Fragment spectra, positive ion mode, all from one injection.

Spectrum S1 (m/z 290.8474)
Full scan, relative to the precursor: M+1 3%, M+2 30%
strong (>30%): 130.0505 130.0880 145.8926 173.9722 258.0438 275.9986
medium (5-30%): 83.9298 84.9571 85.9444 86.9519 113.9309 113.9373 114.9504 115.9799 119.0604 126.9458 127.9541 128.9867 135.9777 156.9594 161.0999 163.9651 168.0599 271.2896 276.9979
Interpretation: No confident match or formula. RT = 0.7 min CE 15.

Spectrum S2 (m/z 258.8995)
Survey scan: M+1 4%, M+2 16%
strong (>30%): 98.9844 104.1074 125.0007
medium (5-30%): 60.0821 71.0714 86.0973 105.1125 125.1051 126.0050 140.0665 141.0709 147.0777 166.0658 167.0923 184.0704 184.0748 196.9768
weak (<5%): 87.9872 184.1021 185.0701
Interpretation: Not annotated. RT = 0.8 min CE 15.

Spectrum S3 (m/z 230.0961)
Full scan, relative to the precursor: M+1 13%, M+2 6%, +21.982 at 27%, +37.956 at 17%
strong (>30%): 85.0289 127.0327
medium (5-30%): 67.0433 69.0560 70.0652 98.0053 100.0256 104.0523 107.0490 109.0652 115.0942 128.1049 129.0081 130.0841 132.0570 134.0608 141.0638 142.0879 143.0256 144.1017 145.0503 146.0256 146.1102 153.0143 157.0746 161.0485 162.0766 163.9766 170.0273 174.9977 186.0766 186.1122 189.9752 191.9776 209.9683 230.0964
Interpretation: No confident match or formula. RT = 0.9 min CE 15.

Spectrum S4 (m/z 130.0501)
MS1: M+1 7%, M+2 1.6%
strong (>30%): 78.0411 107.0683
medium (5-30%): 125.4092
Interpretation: Tentative composition C5H8NO3+. This scan alone may not settle the call. Some main peaks are unassigned, so the spectrum may be mixed. RT = 1.2 min CE 15.

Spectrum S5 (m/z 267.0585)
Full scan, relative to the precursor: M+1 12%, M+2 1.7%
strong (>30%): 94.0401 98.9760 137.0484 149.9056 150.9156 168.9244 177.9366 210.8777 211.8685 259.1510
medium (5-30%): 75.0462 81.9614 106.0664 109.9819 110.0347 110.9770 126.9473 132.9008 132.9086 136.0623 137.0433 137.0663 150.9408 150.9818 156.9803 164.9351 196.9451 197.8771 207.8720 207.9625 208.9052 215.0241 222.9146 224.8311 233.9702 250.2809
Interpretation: Unknown. RT = 1.3 min CE 15.

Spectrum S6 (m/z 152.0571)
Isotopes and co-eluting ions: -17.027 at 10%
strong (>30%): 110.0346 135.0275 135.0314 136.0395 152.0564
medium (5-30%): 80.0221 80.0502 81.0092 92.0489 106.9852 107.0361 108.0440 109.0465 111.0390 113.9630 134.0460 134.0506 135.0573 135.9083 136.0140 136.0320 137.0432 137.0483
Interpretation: The ion is C5H6N5O+. This scan alone may not settle the call. RT = 1.5 min CE 15.

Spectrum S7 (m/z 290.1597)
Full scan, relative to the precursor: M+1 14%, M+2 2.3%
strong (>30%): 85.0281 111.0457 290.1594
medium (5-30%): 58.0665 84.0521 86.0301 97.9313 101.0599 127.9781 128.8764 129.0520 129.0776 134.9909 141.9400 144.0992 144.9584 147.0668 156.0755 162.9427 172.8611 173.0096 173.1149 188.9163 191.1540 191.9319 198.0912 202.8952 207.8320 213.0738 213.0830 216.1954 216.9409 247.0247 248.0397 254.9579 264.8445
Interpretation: Tentative composition C13H24NO6+. This scan alone may not settle the call. Some main peaks are unassigned, so the spectrum may be mixed. RT = 1.9 min CE 15.

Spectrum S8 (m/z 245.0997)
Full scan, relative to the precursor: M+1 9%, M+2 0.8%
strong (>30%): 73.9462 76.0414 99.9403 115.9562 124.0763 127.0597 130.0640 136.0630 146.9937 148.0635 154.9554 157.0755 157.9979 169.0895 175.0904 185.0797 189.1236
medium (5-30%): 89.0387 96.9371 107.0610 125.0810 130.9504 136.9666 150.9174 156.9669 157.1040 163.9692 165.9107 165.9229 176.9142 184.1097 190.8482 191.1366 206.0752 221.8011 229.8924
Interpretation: Precursor loses C2H4O2 to 185.0797. RT = 2.0 min CE 15.

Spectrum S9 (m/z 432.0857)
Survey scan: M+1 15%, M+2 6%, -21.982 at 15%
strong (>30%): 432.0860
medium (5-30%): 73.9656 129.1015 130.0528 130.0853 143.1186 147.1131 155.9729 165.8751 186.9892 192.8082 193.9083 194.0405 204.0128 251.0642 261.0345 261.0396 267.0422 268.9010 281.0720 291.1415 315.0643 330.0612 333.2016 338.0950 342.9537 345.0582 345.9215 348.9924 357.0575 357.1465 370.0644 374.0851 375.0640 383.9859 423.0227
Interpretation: Unknown. RT = 2.3 min CE 15.

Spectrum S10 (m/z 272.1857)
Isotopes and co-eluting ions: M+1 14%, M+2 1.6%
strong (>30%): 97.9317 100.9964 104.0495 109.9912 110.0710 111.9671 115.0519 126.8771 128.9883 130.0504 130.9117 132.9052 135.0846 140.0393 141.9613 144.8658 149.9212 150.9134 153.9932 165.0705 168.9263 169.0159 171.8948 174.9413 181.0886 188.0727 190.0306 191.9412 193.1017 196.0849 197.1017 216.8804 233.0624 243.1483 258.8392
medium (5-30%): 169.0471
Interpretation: Tentative composition C14H26NO4+. This scan alone may not settle the call. Some main peaks are unassigned, so the spectrum may be mixed. RT = 2.4 min CE 15.

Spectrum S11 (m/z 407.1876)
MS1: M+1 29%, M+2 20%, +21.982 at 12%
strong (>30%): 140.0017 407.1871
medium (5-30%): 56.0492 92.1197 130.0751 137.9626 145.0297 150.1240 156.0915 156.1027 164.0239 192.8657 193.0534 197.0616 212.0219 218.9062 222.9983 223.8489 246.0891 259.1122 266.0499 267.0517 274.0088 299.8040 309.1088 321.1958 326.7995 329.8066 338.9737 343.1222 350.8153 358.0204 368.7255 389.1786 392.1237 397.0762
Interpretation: Precursor loses H2O to 389.1786. RT = 2.4 min CE 15.

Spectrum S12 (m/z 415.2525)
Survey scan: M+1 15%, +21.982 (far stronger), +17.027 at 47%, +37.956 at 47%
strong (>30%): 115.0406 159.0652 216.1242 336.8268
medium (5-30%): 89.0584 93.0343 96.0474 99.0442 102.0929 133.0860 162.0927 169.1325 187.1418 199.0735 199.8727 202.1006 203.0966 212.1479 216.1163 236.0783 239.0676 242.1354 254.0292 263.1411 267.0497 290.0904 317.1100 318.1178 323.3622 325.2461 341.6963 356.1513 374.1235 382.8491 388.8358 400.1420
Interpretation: Tentatively Nonaethylene glycol, OCCOCCOCCOCCOCCOCCOCCOCCOCCO or a related isomer (C18H38O10, [M+H]+). Some main peaks are unassigned, so the spectrum may be mixed. RT = 2.5 min CE 15.

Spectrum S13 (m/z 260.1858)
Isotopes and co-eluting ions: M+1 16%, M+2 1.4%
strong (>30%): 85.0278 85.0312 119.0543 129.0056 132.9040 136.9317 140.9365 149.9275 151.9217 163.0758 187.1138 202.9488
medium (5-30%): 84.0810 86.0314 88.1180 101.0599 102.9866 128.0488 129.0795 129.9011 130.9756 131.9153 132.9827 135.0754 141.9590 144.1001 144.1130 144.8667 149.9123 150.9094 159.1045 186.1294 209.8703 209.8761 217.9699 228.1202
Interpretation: Unassigned. RT = 3.1 min CE 15.

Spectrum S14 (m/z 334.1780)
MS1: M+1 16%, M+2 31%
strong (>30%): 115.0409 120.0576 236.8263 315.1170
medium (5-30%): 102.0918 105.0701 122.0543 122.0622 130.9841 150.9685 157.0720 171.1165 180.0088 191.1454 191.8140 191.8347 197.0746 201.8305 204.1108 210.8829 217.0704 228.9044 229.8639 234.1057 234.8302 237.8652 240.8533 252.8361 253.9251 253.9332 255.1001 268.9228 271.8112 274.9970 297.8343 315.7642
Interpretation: Unknown. RT = 3.2 min CE 15.

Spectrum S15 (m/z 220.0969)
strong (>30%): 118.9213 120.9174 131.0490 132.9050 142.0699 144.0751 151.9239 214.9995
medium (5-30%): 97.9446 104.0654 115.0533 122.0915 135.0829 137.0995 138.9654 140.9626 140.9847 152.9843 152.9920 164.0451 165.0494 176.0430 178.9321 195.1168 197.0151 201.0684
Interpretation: The ion is C12H14NO3+. This scan alone may not settle the call. Some main peaks are unassigned, so the spectrum may be mixed. RT = 3.4 min CE 15.

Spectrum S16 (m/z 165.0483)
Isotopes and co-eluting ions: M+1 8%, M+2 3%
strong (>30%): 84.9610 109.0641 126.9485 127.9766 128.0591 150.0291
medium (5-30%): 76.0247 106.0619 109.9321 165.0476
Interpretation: Tentative composition C8H9N2S+. This scan alone may not settle the call. Some main peaks are unassigned, so the spectrum may be mixed. RT = 3.7 min CE 15.

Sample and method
Mass spectrometer: Waters SYNAPT G2-S
